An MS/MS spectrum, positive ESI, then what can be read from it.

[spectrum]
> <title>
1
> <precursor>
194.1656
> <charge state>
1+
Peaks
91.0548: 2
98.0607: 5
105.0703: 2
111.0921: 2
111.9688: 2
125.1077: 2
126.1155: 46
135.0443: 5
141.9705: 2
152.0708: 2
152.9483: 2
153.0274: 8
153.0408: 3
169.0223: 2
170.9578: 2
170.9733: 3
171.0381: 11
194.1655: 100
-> Tentative composition C11H20N3+. This spectrum alone may not be enough to confirm it. (p = 0.82). RT = 2.5 min.
Fragment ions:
  194.1655: C11H20N3+ precursor
  125.1077: C7H13N2+
  111.0921: C6H11N2+

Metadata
Source: Mus musculus
Mass spectrometer: Q Exactive
Preparation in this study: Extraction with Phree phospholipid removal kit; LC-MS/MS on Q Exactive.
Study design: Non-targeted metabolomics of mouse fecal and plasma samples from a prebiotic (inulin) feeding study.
Sample metadata: extract: Phree phospholipid removal kit; treatment: inulin prebiotic; material: plasma
Data set: Plasma and Fecal Samples
Tags: metabolomics, plasma
